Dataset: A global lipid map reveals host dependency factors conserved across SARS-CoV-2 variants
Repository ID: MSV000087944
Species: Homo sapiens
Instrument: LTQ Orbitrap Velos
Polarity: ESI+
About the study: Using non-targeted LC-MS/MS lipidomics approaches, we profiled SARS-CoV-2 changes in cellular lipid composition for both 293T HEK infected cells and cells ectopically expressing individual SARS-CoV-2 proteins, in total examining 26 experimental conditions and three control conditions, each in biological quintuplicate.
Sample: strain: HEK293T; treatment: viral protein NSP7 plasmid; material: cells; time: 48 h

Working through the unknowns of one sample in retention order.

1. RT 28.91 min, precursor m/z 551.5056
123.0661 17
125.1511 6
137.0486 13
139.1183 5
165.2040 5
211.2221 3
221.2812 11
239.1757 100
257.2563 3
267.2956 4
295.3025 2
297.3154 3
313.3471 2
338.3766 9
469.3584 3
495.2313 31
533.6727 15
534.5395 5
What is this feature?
Tentative composition C35H67O4+.

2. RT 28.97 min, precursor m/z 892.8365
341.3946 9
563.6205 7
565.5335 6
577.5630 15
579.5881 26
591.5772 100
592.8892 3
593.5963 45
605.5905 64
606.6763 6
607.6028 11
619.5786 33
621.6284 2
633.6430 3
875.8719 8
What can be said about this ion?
Tentative composition C56H110NO6+. This scan alone may not settle the call.

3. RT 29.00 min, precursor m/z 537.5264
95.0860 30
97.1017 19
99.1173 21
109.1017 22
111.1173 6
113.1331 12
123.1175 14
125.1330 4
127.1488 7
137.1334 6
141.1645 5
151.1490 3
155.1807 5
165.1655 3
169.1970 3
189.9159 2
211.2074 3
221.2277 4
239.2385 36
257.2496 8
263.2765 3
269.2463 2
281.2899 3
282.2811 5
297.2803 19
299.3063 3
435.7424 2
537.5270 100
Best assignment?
Tentative formulas, best first: C35H69O3+ 0.85. Top candidate: [M+H]+ of C35H68O3. Under C35H69O3+: main product ions: 297.2803 C19H37O2+, 257.2496 C16H33O2+, 239.2385 C16H31O+, 221.2277 C16H29+, 211.2074 C14H27O+, 165.1655 C12H21+, 155.1807 C11H23+, 151.1490 C11H19+, 141.1645 C10H21+, 137.1334 C10H17+, 127.1488 C9H19+, 125.1330 C9H17+, 123.1175 C9H15+, 113.1331 C8H17+, 111.1173 C8H15+, 109.1017 C8H13+, 99.1173 C7H15+, 97.1017 C7H13+, 95.0860 C7H11+. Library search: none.

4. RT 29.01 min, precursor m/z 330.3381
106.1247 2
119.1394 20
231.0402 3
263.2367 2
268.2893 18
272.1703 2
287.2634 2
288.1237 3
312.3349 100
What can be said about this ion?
Tentative composition C20H44NO2+. Some main peaks are unassigned, so the spectrum may be mixed.

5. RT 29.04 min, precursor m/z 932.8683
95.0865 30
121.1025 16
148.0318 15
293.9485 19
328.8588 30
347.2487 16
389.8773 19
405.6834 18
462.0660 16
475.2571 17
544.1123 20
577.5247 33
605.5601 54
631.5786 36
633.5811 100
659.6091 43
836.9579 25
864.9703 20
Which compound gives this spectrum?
The ion is C59H114NO6+.

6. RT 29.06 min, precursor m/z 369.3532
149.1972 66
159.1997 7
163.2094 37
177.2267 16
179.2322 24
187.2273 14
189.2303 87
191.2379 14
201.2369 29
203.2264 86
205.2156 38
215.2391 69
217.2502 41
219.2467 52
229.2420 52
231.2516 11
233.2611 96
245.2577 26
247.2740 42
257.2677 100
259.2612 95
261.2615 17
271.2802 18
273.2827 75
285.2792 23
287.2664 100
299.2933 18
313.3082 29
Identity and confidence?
The ion is C27H45+. This scan alone may not settle the call. Some main peaks are unassigned, so the spectrum may be mixed.

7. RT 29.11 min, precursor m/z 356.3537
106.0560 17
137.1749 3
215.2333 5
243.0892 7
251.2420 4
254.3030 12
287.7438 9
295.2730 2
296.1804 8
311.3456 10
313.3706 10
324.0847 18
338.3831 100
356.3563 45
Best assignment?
Tentative composition C22H46NO2+. Some main peaks are unassigned, so the spectrum may be mixed.

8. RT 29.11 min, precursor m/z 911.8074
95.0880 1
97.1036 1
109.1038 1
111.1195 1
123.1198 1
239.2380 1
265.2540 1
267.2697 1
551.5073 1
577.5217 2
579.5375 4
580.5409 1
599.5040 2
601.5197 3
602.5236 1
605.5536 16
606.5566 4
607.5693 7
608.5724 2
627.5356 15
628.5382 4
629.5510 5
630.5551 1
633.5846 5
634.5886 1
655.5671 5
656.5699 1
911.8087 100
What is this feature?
C57H108NaO6+; most likely C57H108O6 as [M+Na]+. No structure assigned. Class: Glycerolipids. Estimated probability 0.87.
Peak formulas, by exact mass: 911.8087 precursor; 655.5671 C41H76NaO4+; 629.5510 C39H74NaO4+; 627.5356 C39H72NaO4+; 607.5693 C39H75O4+; 605.5536 C39H73O4+; 601.5197 C37H70NaO4+; 599.5040 C37H68NaO4+; 579.5375 C37H71O4+; 551.5073 C35H67O4+; 267.2697 C18H35O+; 265.2540 C18H33O+; 239.2380 C16H31O+

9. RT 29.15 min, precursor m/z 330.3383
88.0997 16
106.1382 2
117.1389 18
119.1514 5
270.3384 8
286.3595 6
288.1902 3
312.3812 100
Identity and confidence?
Tentative composition C20H44NO2+. Some main peaks are unassigned, so the spectrum may be mixed.

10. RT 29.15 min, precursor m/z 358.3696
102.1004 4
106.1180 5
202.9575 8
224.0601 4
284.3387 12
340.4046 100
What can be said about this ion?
Tentative composition C22H48NO2+.

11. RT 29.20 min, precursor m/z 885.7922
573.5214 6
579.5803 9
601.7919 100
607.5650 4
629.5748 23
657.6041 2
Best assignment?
The ion is C55H106NaO6+. This scan alone may not settle the call. Some main peaks are unassigned, so the spectrum may be mixed.

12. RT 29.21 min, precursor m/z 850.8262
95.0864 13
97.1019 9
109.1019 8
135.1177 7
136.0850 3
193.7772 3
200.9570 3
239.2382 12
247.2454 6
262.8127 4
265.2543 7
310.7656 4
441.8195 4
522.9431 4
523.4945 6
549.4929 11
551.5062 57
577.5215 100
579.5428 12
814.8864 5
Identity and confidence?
Tentative composition C54H108NO5+. This scan alone may not settle the call. Some main peaks are unassigned, so the spectrum may be mixed.

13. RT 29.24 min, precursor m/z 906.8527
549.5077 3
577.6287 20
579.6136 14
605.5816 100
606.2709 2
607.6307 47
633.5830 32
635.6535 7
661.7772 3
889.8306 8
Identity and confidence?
The ion is C57H112NO6+.

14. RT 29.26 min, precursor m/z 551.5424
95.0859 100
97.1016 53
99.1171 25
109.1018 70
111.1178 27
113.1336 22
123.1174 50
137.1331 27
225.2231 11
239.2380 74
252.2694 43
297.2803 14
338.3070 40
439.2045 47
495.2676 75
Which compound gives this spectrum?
Fragments with one fitting formula: 137.1331 C10H17+, 123.1174 C9H15+, 113.1336 C8H17+, 111.1178 C8H15+, 109.1018 C8H13+, 99.1171 C7H15+, 97.1016 C7H13+, 95.0859 C7H11+. No confident formula. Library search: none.

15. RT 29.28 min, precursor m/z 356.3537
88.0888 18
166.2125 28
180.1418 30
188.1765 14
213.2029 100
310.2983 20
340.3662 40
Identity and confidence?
The ion is C22H46NO2+. Some main peaks are unassigned, so the spectrum may be mixed.

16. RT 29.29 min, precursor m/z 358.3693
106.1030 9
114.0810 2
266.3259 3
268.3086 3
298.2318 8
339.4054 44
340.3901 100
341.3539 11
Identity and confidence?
Tentative composition C22H48NO2+. Some main peaks are unassigned, so the spectrum may be mixed.

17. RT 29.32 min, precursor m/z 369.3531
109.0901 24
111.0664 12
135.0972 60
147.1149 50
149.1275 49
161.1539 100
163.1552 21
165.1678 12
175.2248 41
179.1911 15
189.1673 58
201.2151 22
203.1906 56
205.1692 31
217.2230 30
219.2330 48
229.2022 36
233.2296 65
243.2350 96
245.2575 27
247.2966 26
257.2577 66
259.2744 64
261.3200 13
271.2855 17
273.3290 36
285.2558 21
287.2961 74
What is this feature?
The ion is C27H45+. This scan alone may not settle the call. Some main peaks are unassigned, so the spectrum may be mixed.

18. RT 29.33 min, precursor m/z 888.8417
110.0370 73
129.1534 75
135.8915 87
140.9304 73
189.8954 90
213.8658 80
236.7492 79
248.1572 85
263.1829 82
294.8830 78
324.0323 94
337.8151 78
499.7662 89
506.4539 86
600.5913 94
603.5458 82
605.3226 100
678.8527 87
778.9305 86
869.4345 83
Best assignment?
Tentative composition C57H110NO5+. This scan alone may not settle the call.

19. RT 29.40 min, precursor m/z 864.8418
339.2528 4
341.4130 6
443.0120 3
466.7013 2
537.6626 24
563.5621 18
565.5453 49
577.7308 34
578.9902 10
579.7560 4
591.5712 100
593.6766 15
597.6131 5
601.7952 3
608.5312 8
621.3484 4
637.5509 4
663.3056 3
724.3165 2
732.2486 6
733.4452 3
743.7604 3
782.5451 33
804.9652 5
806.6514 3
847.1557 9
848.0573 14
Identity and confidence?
Tentative composition C55H110NO5+.
